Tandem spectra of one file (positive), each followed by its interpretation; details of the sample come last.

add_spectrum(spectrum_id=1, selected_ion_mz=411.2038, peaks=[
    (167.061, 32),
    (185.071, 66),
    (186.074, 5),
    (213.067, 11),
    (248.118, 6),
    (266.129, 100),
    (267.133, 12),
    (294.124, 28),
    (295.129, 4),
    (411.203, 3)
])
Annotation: Fragment formulas: 266.129 C16H16N3O+, 185.071 C11H9N2O+. [M+H]+ of C22H26N4O4; probably CC(C)C(NC(=O)C(NC(=O)c1cc2c(cn1)[nH]c1ccccc12)C(C)C)C(=O)O or a near isomer. Likely class: Carboxylic acids and derivatives. Estimated probability 0.74. tR 8.7 min.
Possible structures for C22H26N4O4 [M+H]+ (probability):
- CC(C)C(NC(=O)C(NC(=O)c1cc2c(cn1)[nH]c1ccccc12)C(C)C)C(=O)O 0.74
- none of these 0.26

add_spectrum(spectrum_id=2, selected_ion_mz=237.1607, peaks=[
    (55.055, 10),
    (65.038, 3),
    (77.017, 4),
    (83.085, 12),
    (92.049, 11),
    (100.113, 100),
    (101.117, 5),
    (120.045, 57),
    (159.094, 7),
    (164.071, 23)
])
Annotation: Fragment formulas: 164.071 C9H10NO2+, 120.045 C7H6NO+, 100.113 C6H14N+. [M+H]+ of C13H20N2O2, probably Procaine, CCN(CC)CCOC(=O)c1ccc(N)cc1. Likely class: Benzene and substituted derivatives. Estimated probability 0.87. tR 8.8 min.
Possible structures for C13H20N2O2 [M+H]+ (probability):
- Procaine, CCN(CC)CCOC(=O)c1ccc(N)cc1 0.87
- Metabutethamine, CC(C)CNCCOC(=O)c1cccc(N)c1 0.04
- none of these 0.09

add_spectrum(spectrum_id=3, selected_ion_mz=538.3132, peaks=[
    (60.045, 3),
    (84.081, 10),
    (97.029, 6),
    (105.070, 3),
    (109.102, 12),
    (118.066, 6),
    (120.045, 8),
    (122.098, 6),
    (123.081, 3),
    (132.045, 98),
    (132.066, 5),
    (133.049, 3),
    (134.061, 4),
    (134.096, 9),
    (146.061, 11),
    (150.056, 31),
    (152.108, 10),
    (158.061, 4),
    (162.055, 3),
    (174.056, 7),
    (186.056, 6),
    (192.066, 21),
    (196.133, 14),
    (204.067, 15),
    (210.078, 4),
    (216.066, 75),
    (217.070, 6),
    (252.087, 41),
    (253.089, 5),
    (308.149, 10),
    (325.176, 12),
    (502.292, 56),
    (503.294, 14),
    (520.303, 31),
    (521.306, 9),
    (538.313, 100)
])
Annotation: Losses from the precursor: H2O to 520.303, 2 H2O to 502.292. Candidate ion formulas, none certain: C27H44N3O8+, score 0.56. If right, neutral C27H43N3O8, [M+H]+. If C27H44N3O8+: assigned ions: 502.292 C27H40N3O6+, 216.066 C12H10NO3+, 132.045 C8H6NO+. tR 8.2 min.

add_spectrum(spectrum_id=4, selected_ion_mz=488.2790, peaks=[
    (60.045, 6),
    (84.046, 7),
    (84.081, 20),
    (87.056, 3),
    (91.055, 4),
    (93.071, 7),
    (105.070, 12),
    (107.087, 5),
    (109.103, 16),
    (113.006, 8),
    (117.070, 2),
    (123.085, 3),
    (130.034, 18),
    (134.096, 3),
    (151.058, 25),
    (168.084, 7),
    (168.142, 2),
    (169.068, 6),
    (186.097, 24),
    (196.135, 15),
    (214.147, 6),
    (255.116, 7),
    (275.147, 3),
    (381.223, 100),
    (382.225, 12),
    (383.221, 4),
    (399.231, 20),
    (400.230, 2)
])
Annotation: [M+K]+ of C26H43NO5; probably Glycoursodeoxycholic acid, CC(CCC(=O)NCC(=O)O)C1CCC2C3C(O)CC4CC(O)CCC4(C)C3CCC12C or a near isomer. Another ion of the same compound would help confirm this. Estimated probability 0.77. tR 8.5 min.

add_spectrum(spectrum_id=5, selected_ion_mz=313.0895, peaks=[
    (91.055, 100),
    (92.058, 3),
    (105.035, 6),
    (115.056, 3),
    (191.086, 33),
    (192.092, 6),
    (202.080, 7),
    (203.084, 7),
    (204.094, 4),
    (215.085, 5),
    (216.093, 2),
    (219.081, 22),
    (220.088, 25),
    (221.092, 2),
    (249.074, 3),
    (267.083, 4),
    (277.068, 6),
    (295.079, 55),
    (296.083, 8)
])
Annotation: Losses from the precursor: H2O to 295.079. Peaks explained: 295.079 C18H15O2S+, 277.068 C18H13OS+, 219.081 C16H11O+, 191.086 C15H11+, 105.035 C7H5O+, 91.055 C7H7+. Ion C18H17O3S+, likely [M+H]+ of C18H16O3S; structure open. Estimated probability 0.87. tR 8.6 min.

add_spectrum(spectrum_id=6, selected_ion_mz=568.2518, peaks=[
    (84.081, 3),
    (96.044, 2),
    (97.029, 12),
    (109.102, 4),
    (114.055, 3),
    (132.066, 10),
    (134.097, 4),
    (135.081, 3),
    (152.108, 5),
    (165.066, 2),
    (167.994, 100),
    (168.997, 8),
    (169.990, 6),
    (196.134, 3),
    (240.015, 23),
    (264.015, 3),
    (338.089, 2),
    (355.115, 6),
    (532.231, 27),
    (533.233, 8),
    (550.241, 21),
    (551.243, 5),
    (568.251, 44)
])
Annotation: Losses from the precursor: H2O to 550.241, 2 H2O to 532.231. By mass alone: 132.066 C5H10NO3+. Candidate ion formulas, none certain: C26H38N3O11+, score 0.36. tR 8.8 min.

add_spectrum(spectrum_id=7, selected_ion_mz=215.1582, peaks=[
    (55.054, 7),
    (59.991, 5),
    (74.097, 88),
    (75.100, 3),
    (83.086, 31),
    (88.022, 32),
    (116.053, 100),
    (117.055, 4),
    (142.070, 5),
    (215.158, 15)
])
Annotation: Main product ions: 116.053 C5H10NS+, 74.097 C4H12N+. [M+H]+ of C11H22N2S, probably 3-cyclohexyl-1,1-diethylthiourea, CCN(CC)C(=S)NC1CCCCC1. Likely class: Thioureas. Estimated probability 0.76. tR 8.4 min.
Possible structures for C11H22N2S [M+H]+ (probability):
- 3-cyclohexyl-1,1-diethylthiourea, CCN(CC)C(=S)NC1CCCCC1 0.76
- none of these 0.24

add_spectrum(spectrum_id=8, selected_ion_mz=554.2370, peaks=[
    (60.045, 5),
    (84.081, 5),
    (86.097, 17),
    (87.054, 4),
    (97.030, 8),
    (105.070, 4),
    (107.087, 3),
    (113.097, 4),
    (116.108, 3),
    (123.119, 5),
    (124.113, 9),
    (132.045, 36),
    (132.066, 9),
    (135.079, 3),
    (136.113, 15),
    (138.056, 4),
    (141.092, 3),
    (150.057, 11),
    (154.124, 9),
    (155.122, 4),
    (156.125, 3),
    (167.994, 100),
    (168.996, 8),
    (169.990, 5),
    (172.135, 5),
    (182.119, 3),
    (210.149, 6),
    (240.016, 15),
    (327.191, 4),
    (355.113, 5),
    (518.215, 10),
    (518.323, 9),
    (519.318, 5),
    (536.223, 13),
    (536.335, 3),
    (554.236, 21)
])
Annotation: By mass alone: 154.124 C9H16NO+, 136.113 C9H14N+, 132.066 C5H10NO3+, 124.113 C8H14N+, 97.030 C5H5O2+, 86.097 C5H12N+, 84.081 C5H10N+, 60.045 C2H6NO+. tR 8.6 min.

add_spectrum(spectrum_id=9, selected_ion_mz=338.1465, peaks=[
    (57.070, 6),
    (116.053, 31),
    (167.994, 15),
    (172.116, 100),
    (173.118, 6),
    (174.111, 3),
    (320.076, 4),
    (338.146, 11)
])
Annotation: By mass alone: 57.070 C4H9+. Candidate ion formulas, none certain: C14H28NO4S2+, score 0.15. tR 8.3 min.

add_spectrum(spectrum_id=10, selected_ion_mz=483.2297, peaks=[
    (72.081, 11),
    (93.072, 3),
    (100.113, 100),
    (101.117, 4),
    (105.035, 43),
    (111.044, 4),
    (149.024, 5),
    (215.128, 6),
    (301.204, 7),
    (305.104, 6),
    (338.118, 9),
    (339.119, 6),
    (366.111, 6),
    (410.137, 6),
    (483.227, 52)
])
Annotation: By mass alone: 100.113 C6H14N+, 72.081 C4H10N+. tR 8.5 min.

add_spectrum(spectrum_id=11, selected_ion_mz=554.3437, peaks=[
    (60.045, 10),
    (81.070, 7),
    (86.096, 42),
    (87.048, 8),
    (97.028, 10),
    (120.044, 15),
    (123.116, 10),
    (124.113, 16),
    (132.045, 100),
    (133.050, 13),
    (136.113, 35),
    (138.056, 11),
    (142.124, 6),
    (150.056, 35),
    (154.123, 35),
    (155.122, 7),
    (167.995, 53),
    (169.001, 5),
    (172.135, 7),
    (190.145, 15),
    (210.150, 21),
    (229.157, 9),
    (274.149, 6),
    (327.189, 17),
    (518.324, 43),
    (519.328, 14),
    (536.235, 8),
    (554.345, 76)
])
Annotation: Losses from the precursor: 2 H2O to 518.324. By mass alone: 172.135 C9H18NO2+, 142.124 C8H16NO+, 136.113 C9H14N+, 124.113 C8H14N+, 86.096 C5H12N+, 81.070 C6H9+, 60.045 C2H6NO+. tR 8.6 min.

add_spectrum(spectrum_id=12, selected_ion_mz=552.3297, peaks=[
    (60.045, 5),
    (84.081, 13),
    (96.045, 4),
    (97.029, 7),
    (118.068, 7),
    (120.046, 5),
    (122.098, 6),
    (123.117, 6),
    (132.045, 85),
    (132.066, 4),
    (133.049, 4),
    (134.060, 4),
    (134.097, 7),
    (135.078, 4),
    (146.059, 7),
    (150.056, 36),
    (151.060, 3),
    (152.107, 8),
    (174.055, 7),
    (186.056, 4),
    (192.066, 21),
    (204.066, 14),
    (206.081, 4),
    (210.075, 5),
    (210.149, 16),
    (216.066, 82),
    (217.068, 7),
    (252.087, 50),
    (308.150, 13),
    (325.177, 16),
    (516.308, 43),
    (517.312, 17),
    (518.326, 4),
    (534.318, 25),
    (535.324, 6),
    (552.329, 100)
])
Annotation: Losses from the precursor: 2 H2O to 516.308. Ion formula probably C31H47NNaO6+. Another ion of the same compound would help confirm this. Estimated probability 0.51. tR 8.5 min.

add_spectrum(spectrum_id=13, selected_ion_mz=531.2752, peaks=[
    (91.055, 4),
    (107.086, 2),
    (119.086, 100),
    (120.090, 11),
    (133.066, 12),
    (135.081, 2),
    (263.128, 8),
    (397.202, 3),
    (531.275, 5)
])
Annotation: Candidate ion formulas, none certain: C29H40KN4O3+, score 0.58. If right, neutral C29H40N4O3, [M+K]+. If C29H40KN4O3+: main product ions: 263.128 C11H20KN4O+, 133.066 C9H9O+, 119.086 C9H11+, 91.055 C7H7+. tR 8.8 min.

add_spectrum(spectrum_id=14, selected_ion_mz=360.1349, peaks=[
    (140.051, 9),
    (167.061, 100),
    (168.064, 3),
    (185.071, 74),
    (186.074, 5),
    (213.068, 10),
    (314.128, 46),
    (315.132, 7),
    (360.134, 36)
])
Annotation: Peaks explained: 185.071 C11H9N2O+, 167.061 C11H7N2+. [M+H]+ of C21H17N3O3, probably O=C(NC(Cc1ccccc1)C(=O)O)c1nccc2c1[nH]c1ccccc12. Likely class: Carboxylic acids and derivatives. Estimated probability 0.73. tR 8.8 min.
Possible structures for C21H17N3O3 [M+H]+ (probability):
- O=C(NC(Cc1ccccc1)C(=O)O)c1nccc2c1[nH]c1ccccc12 0.73
- O=C(NC(Cc1ccccc1)C(=O)O)c1cc2c(cn1)[nH]c1ccccc12 0.06
- none of these 0.21

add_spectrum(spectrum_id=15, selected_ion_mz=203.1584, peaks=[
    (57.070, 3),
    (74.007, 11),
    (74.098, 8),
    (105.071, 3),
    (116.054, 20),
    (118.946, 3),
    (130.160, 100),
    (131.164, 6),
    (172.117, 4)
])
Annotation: Tentatively 1,1-dibutyl-3-methylthiourea, CCCCN(CCCC)C(=S)NC (C10H22N2S, [M+H]+). Likely class: Thioureas. Estimated probability 0.57. tR 8.6 min.
Possible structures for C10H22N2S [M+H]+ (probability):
- 1,1-dibutyl-3-methylthiourea, CCCCN(CCCC)C(=S)NC 0.57
- none of these 0.43

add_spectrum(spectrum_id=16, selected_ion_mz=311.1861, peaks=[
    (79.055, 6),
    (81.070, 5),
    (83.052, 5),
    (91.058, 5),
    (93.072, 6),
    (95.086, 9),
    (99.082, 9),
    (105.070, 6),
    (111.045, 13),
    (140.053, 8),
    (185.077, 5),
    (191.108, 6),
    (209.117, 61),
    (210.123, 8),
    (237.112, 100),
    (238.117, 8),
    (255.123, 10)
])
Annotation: Main product ions: 255.123 C13H19O5+, 237.112 C13H17O4+, 209.117 C12H17O3+, 111.045 C6H7O2+, 99.082 C6H11O+, 95.086 C7H11+. Ion C17H27O5+, likely [M+H]+ of C17H26O5; structure open. Estimated probability 0.79. tR 8.5 min.

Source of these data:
Sample origin: Streptomyces sp. BRA-346
Acquired on: ESI-qQTOF Impact II
Study design: Streptomyces sp. BRA-346 was cultured in A1 medium with or without chemical elicitors to induce epoxyketone peptide production. Crude ethyl acetate extracts and 50% methanol C8 fractions were compared by UPLC-MS/MS and molecular networking.
Run details: treatment: no elicitor (control); medium: A1 medium
Project: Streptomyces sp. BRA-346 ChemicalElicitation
